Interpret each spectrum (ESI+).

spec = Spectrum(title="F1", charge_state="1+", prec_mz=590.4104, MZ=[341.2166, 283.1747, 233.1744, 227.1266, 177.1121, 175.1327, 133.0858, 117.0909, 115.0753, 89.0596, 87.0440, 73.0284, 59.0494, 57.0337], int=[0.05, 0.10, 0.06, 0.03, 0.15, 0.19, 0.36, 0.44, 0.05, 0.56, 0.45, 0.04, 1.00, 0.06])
Low-mass fragments fit 117.0909 C6H13O2+, 115.0753 C6H11O2+, 89.0596 C4H9O2+, 87.0440 C4H7O2+, 59.0494 C3H7O+, 57.0337 C3H5O+. Formula: undetermined. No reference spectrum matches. tR 4.2 min.

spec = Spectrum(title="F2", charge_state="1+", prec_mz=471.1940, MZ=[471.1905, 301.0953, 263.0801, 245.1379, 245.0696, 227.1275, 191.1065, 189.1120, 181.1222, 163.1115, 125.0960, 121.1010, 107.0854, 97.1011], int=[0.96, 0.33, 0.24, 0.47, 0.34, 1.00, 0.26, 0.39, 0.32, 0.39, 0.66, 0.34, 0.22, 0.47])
Low-mass fragments fit 163.1115 C11H15O+, 125.0960 C8H13O+, 121.1010 C9H13+, 107.0854 C8H11+, 97.1011 C7H13+. Formula: undetermined. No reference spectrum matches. tR 4.8 min.

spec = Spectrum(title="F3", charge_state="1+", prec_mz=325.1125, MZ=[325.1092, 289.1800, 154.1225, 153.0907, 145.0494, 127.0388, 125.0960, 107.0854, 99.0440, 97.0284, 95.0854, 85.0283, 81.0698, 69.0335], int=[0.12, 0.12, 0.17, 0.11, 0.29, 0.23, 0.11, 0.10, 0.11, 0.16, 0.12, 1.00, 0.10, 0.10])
C12H21O10+; most likely C12H20O10 as [M+H]+. No structure assigned. tR 4.9 min.
Assigned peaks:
  325.1092 = C12H21O10+ (precursor)
  153.0907 = C9H13O2+
  145.0494 = C6H9O4+
  127.0388 = C6H7O3+
  125.0960 = C8H13O+
  107.0854 = C8H11+
  99.0440 = C5H7O2+
  97.0284 = C5H5O2+
  95.0854 = C7H11+
  85.0283 = C4H5O2+
  81.0698 = C6H9+
  69.0335 = C4H5O+

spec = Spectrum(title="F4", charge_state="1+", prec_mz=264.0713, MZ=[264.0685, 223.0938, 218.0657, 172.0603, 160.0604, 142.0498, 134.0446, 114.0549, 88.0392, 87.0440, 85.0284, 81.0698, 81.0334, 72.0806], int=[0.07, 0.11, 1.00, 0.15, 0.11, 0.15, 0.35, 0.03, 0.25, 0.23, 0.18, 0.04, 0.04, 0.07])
[M+H]+ of C9H13NO8; best candidate, uncertain: 2-[bis(carboxymethyl)amino]pentanedioic acid, O=C(O)CCC(C(=O)O)N(CC(=O)O)CC(=O)O. Class: Carboxylic acids and derivatives. tR 1.8 min.
Assigned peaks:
  264.0685 = C9H14NO8+ (precursor)
  218.0657 = C8H12NO6+ (CH2O2 lost)
  172.0603 = C7H10NO4+ (C2H4O4 lost)
  160.0604 = C6H10NO4+
  142.0498 = C6H8NO3+
  134.0446 = C4H8NO4+
  88.0392 = C3H6NO2+
  87.0440 = C4H7O2+
  85.0284 = C4H5O2+
  72.0806 = C4H10N+
Possible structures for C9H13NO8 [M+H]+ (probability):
  2-[bis(carboxymethyl)amino]pentanedioic acid, O=C(O)CCC(C(=O)O)N(CC(=O)O)CC(=O)O, p=51%
  2-[bis(formyloxymethyl)amino]pentanedioic acid, O=COCN(COC=O)C(CCC(=O)O)C(=O)O, p=5%
  not listed, p=44%

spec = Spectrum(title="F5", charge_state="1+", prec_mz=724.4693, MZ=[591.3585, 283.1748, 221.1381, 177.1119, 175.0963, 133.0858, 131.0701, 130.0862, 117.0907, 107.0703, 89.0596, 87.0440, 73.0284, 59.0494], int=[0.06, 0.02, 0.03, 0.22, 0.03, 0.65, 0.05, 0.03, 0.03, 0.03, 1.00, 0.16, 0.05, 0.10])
Ion formula probably C32H70NO16+. tR 3.8 min.
Assigned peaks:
  591.3585 = C26H55O14+
  177.1119 = C8H17O4+
  131.0701 = C6H11O3+
  89.0596 = C4H9O2+
  87.0440 = C4H7O2+
  73.0284 = C3H5O2+
  59.0494 = C3H7O+
Possible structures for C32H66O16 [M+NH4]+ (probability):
  OCCOCCOCCOCCOCCOCCOCCOCCCCOCCOCCOCCOCCOCCOCCOCCO (in silico), p=11%
  CCOCCOCCOCCOCCOCCOCCOCCOCCOCCOCCOCCOCCOCCOCCOCCO, p=4%
  not listed, p=85%

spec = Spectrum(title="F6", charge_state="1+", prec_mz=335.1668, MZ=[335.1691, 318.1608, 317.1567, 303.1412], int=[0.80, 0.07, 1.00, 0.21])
Losses from the precursor: H2O to 317.1567, CH4O to 303.1412. Ranked ion formulas (unconfirmed): C19H27O3S+, score 0.21; C13H28NaO8+, score 0.11. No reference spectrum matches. tR 2.3 min.

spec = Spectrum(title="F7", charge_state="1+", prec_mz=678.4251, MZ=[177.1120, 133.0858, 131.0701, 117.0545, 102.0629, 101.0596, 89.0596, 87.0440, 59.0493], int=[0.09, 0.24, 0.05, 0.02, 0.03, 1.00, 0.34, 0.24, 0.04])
Low-mass fragments fit 101.0596 C5H9O2+, 89.0596 C4H9O2+, 87.0440 C4H7O2+. Ranked ion formulas (unconfirmed): C30H64NO15+, score 0.12. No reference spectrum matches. tR 4.1 min.

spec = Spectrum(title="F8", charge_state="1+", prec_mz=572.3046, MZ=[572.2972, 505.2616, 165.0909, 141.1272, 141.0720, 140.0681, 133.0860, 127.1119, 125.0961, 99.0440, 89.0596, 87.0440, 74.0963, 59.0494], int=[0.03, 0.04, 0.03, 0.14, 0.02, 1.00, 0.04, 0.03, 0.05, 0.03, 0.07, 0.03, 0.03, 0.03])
Low-mass fragments fit 141.1272 C9H17O+, 89.0596 C4H9O2+. Formula: undetermined. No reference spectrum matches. tR 4.8 min.

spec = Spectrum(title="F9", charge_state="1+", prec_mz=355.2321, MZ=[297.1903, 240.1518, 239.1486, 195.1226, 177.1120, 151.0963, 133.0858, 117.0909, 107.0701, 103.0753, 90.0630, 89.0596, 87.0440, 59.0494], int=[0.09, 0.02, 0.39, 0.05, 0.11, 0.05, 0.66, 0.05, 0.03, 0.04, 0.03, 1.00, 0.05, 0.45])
[M+H]+ of C16H34O8; a weak lead is COCCOCCOCCOCCOCCOCCOCCCO or something close to it. Class: Organooxygen compounds. tR 3.1 min.
Assigned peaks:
  297.1903 = C13H29O7+ (C3H6O lost)
  239.1486 = C10H23O6+
  195.1226 = C8H19O5+
  177.1120 = C8H17O4+
  151.0963 = C6H15O4+
  117.0909 = C6H13O2+
  89.0596 = C4H9O2+
  87.0440 = C4H7O2+
  59.0494 = C3H7O+
Possible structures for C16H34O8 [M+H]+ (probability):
  COCCOCCOCCOCCOCCOCCOCCOC, p=23%
  COCCOCCOCCOCCOCCOCCOCCCO, p=5%
  not listed, p=72%

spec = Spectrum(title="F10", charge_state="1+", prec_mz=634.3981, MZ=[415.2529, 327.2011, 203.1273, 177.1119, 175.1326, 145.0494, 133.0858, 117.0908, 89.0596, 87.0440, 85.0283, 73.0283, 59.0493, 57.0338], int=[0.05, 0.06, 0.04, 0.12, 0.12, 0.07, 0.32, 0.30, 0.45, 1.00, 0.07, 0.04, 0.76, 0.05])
Low-mass fragments fit 145.0494 C6H9O4+, 117.0908 C6H13O2+, 89.0596 C4H9O2+, 87.0440 C4H7O2+, 85.0283 C4H5O2+, 59.0493 C3H7O+. Formula: undetermined. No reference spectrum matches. tR 4.2 min.

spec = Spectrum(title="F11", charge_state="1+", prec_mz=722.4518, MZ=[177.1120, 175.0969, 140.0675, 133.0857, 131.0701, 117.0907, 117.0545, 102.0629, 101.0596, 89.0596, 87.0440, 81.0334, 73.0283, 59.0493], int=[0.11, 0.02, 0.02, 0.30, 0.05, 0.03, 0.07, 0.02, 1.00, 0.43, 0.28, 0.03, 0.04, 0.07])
Low-mass fragments fit 117.0545 C5H9O3+, 101.0596 C5H9O2+, 89.0596 C4H9O2+, 87.0440 C4H7O2+, 59.0493 C3H7O+. Ranked ion formulas (unconfirmed): C32H68NO16+, score 0.29. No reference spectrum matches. tR 4.2 min.

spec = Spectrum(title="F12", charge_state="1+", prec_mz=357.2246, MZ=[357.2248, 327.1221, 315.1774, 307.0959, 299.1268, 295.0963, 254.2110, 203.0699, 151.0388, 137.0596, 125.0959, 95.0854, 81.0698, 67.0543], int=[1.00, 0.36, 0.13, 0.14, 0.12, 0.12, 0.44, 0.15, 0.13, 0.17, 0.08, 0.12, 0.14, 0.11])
Losses from the precursor: C3H6 to 315.1774. Low-mass fragments fit 137.0596 C8H9O2+, 125.0959 C8H13O+, 95.0854 C7H11+, 81.0698 C6H9+, 67.0543 C5H7+. Formula: undetermined. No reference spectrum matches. tR 4.3 min.

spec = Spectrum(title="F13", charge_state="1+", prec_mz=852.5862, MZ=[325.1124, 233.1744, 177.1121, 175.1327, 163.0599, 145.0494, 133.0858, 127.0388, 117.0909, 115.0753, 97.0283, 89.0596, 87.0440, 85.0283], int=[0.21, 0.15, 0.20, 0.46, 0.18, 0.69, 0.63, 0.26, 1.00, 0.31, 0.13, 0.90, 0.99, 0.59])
Low-mass fragments fit 163.0599 C6H11O5+, 145.0494 C6H9O4+, 127.0388 C6H7O3+, 117.0909 C6H13O2+, 115.0753 C6H11O2+, 97.0283 C5H5O2+, 89.0596 C4H9O2+, 87.0440 C4H7O2+, 85.0283 C4H5O2+. Formula: undetermined. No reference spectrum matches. tR 5.1 min.

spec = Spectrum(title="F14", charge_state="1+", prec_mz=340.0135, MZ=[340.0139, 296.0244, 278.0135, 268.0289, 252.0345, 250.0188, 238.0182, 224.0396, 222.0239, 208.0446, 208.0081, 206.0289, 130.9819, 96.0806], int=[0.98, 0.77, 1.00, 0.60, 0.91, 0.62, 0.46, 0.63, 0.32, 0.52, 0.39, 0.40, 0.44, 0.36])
Losses from the precursor: CO2 to 296.0244. Ranked ion formulas (unconfirmed): C9H10NO13+, score 0.72. Top candidate: [M+H]+ of C9H9NO13. Assuming C9H10NO13+: main product ions: 296.0244 C8H10NO11+, 278.0135 C8H8NO10+, 268.0289 C7H10NO10+, 252.0345 C7H10NO9+, 250.0188 C7H8NO9+, 238.0182 C6H8NO9+, 224.0396 C6H10NO8+, 222.0239 C6H8NO8+, 208.0446 C6H10NO7+, 208.0081 C5H6NO8+, 206.0289 C6H8NO7+. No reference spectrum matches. tR 0.5 min.

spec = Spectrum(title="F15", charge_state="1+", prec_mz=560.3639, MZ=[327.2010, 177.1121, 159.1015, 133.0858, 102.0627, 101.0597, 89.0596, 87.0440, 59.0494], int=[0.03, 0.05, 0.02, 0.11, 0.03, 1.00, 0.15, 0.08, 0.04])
C25H54NO12+; most likely C25H50O12 as [M+NH4]+. No structure assigned. tR 4.2 min.
Assigned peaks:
  177.1121 = C8H17O4+
  101.0597 = C5H9O2+
  89.0596 = C4H9O2+
  87.0440 = C4H7O2+
Possible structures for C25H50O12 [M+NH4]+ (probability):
  COCCOCCOCCOCCOCCOCCOCCOCCOCCOCC(=O)OC(C)(C)C, p=23%
  CC(C)(C)OC(=O)CCOCCOCCOCCOCCOCCOCCOCCOCCOCCO, p=17%
  COC(=O)CCOCCOCCOCCOCCOCCOCCOCCOCCOCCOC(C)C, p=6%
  not listed, p=54%

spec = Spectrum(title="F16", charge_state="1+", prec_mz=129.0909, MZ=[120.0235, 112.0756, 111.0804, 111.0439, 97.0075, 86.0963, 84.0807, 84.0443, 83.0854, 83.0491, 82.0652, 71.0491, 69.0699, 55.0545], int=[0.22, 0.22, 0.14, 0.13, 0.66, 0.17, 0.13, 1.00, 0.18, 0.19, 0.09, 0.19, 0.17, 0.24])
Losses from the precursor: H2O to 111.0804, CH2O2 to 83.0854, C2H6O to 83.0491, C2H4O2 to 69.0699. Low-mass fragments fit 111.0804 C7H11O+, 84.0807 C5H10N+, 84.0443 C4H6NO+, 83.0854 C6H11+, 83.0491 C5H7O+, 82.0652 C5H8N+, 71.0491 C4H7O+, 69.0699 C5H9+, 55.0545 C4H7+. Formula: undetermined. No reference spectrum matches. tR 0.8 min.

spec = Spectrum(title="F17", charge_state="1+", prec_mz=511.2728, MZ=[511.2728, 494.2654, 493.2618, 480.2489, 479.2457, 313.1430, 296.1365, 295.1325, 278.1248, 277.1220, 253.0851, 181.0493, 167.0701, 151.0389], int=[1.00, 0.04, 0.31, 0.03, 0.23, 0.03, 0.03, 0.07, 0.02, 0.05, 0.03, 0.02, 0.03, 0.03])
Losses from the precursor: H2O to 493.2618, CH4O to 479.2457. Low-mass fragments fit 167.0701 C9H11O3+. Ranked ion formulas (unconfirmed): C22H40N4NaO8+, score 0.12. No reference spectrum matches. tR 3.1 min.

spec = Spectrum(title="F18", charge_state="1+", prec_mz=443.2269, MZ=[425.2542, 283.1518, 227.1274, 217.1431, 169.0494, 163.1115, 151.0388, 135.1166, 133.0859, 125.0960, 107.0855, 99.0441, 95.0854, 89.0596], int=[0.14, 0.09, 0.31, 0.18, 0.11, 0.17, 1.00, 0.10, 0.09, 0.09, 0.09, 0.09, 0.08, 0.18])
Ion formula probably C22H35O9+. tR 5.1 min.
Assigned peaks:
  227.1274 = C12H19O4+
  217.1431 = C11H21O4+
  169.0494 = C8H9O4+
  163.1115 = C11H15O+
  151.0388 = C8H7O3+
  135.1166 = C10H15+
  125.0960 = C8H13O+
  107.0855 = C8H11+
  99.0441 = C5H7O2+
  95.0854 = C7H11+
  89.0596 = C4H9O2+

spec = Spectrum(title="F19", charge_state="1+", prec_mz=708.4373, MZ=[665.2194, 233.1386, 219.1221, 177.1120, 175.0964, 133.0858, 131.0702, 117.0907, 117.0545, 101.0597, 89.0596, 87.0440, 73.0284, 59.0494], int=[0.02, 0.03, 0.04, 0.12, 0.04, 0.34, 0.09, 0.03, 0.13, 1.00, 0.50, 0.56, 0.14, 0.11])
C31H66NO16+; most likely C31H62O16 as [M+NH4]+. No structure assigned. tR 4.0 min.
Assigned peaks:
  219.1221 = C10H19O5+
  177.1120 = C8H17O4+
  131.0702 = C6H11O3+
  117.0545 = C5H9O3+
  101.0597 = C5H9O2+
  89.0596 = C4H9O2+
  87.0440 = C4H7O2+
  73.0284 = C3H5O2+
  59.0494 = C3H7O+
Possible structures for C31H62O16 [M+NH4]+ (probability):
  CCOC(=O)CCOCCOCCOCCOCCOCCOCCOCCOCCOCCOCCOCCOCCOCCO (in silico), p=14%
  OCCOCCOCCOCCOCCOCCOCCOCCOCCOCCOCCOCCOCCOCCOCC1CO1, p=4%
  CCC(=O)OCCOCCOCCOCCOCCOCCOCCOCCOCCOCCOCCOCCOCCOCCO (in silico), p=3%
  not listed, p=79%

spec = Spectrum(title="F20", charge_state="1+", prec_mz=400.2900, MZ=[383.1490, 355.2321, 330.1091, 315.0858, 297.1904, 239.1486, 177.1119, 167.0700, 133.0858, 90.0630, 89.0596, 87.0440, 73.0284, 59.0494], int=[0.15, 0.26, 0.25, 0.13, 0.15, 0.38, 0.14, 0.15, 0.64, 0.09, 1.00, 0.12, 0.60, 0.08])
Ion formula probably C18H42NO8+. tR 3.1 min.
Assigned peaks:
  355.2321 = C16H35O8+ (C2H7N lost)
  297.1904 = C13H29O7+
  239.1486 = C10H23O6+
  177.1119 = C8H17O4+
  167.0700 = C9H11O3+
  89.0596 = C4H9O2+
  87.0440 = C4H7O2+
  73.0284 = C3H5O2+
  59.0494 = C3H7O+

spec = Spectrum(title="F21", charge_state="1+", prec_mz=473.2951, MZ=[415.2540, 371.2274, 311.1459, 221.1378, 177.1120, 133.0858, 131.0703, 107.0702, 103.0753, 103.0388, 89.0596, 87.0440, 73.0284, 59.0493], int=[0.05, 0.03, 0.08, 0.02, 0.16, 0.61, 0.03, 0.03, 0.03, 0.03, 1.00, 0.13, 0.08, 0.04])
C21H45O11+; most likely C21H44O11 as [M+H]+. No structure assigned. tR 3.2 min.
Assigned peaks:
  415.2540 = C18H39O10+ (C3H6O lost)
  177.1120 = C8H17O4+
  89.0596 = C4H9O2+
  87.0440 = C4H7O2+
  73.0284 = C3H5O2+
  59.0493 = C3H7O+
Possible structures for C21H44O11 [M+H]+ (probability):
  COCCOCCOCCOCCOCCOCCOCCOCCOCCOCCO, p=30%
  CC(O)COCCOCCOCCOCCOCCOCCOCCOCCOCCO, p=9%
  OCCCOCCOCCOCCOCCOCCOCCOCCOCCOCCO (in silico), p=6%
  not listed, p=55%

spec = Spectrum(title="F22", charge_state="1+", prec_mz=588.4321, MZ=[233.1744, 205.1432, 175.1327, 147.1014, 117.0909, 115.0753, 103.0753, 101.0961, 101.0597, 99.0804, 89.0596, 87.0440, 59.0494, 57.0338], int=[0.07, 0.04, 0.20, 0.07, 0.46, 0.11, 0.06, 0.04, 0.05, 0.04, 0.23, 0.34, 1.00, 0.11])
Ion formula probably C28H62NO11+. tR 4.9 min.
Assigned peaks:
  233.1744 = C12H25O4+
  205.1432 = C10H21O4+
  175.1327 = C9H19O3+
  147.1014 = C7H15O3+
  117.0909 = C6H13O2+
  115.0753 = C6H11O2+
  103.0753 = C5H11O2+
  101.0961 = C6H13O+
  101.0597 = C5H9O2+
  99.0804 = C6H11O+
  89.0596 = C4H9O2+
  87.0440 = C4H7O2+
  59.0494 = C3H7O+
  57.0338 = C3H5O+
Possible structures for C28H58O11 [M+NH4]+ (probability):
  CC(CO)OCC(C)OCC(C)OCC(C)OCC(C)OCC(C)OCC(C)OCC(C)OCCOCCO (in silico), p=13%
  not listed, p=87%

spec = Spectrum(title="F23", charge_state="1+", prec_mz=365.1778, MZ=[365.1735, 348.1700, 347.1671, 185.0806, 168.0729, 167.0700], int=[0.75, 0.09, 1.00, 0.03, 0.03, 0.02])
Losses from the precursor: H2O to 347.1671. Ranked ion formulas (unconfirmed): C14H30NaO9+, score 0.37; C20H29O4S+, score 0.23. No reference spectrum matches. tR 2.1 min.

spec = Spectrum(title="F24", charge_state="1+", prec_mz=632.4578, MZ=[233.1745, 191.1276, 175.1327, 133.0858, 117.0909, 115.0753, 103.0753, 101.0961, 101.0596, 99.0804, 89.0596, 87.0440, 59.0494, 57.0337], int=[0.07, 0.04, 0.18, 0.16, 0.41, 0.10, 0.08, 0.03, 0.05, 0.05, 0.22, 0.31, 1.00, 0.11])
[M+NH4]+ of C30H62O12; a weak lead is CC(O)COC(C)COC(C)COC(COCC(C)OCC(C)OC(C)CO)COCC(C)OCC(C)OC(C)CO or something close to it. tR 5.0 min.
Assigned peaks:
  233.1745 = C12H25O4+
  175.1327 = C9H19O3+
  117.0909 = C6H13O2+
  115.0753 = C6H11O2+
  103.0753 = C5H11O2+
  101.0596 = C5H9O2+
  99.0804 = C6H11O+
  89.0596 = C4H9O2+
  87.0440 = C4H7O2+
  59.0494 = C3H7O+
  57.0337 = C3H5O+

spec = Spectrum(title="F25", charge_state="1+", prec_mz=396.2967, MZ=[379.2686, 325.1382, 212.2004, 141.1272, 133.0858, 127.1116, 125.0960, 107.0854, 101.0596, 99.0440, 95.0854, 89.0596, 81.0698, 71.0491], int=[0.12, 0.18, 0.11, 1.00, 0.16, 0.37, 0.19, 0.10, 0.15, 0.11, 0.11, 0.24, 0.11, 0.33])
Low-mass fragments fit 141.1272 C9H17O+, 127.1116 C8H15O+, 125.0960 C8H13O+, 107.0854 C8H11+, 101.0596 C5H9O2+, 99.0440 C5H7O2+, 95.0854 C7H11+, 89.0596 C4H9O2+, 81.0698 C6H9+, 71.0491 C4H7O+. Formula: undetermined. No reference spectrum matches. tR 4.5 min.

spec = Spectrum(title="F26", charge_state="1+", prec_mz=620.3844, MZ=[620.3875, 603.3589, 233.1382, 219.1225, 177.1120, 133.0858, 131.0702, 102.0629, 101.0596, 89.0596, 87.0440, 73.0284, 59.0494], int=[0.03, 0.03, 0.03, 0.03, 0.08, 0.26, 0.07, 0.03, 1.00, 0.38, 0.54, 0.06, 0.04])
[M+NH4]+ of C27H54O14; best candidate, uncertain: CCOC(=O)CCOCCOCCOCCOCCOCCOCCOCCOCCOCCOCCOCCO. tR 3.8 min.
Assigned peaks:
  620.3875 = C27H58NO14+ (precursor)
  177.1120 = C8H17O4+
  131.0702 = C6H11O3+
  101.0596 = C5H9O2+
  89.0596 = C4H9O2+
  87.0440 = C4H7O2+
  73.0284 = C3H5O2+
  59.0494 = C3H7O+
Possible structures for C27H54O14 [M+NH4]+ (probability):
  CCOC(=O)CCOCCOCCOCCOCCOCCOCCOCCOCCOCCOCCOCCO, p=51%
  CCC(=O)OCCOCCOCCOCCOCCOCCOCCOCCOCCOCCOCCOCCO (in silico), p=3%
  not listed, p=46%

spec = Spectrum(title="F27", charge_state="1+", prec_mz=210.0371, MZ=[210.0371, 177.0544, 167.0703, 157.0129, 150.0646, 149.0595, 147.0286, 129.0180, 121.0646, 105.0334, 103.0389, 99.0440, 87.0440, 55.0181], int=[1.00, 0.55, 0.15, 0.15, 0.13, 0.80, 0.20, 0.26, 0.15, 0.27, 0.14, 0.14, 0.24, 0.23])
Composition C7H9NNaO5+; not identified further. This ion alone may not settle the call. tR 0.4 min.

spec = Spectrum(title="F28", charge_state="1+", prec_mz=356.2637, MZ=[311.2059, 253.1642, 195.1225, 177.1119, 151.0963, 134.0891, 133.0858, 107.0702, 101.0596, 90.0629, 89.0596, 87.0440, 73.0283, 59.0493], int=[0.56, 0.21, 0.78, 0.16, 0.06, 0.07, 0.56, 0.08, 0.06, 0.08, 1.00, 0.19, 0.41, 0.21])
C16H38NO7+; most likely C16H34O7 as [M+NH4]+. No structure assigned. tR 2.9 min.
Assigned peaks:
  311.2059 = C14H31O7+ (C2H7N lost)
  253.1642 = C11H25O6+
  195.1225 = C8H19O5+
  177.1119 = C8H17O4+
  151.0963 = C6H15O4+
  107.0702 = C4H11O3+
  101.0596 = C5H9O2+
  89.0596 = C4H9O2+
  87.0440 = C4H7O2+
  73.0283 = C3H5O2+
  59.0493 = C3H7O+

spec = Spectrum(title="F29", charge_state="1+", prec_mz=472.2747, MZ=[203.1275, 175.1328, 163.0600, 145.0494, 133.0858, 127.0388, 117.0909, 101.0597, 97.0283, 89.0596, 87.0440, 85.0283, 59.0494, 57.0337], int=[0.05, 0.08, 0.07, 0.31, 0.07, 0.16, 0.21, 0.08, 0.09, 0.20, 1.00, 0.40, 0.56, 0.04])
Ranked ion formulas (unconfirmed): C20H42NO11+, score 0.85. Top candidate: [M+NH4]+ of C20H38O11. Assuming C20H42NO11+: assigned ions: 203.1275 C10H19O4+, 175.1328 C9H19O3+, 163.0600 C6H11O5+, 145.0494 C6H9O4+, 127.0388 C6H7O3+, 117.0909 C6H13O2+, 101.0597 C5H9O2+, 97.0283 C5H5O2+, 89.0596 C4H9O2+, 87.0440 C4H7O2+, 85.0283 C4H5O2+, 59.0494 C3H7O+, 57.0337 C3H5O+. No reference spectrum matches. tR 4.2 min.

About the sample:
Source given for the study: built environment
MS platform: Q Exactive
Sample: method: C18 positive ESI Q Exactive Plus; material: metal surface swab; setting: office building; extract: 50% ethanol; surface location: water_fountain
Dataset: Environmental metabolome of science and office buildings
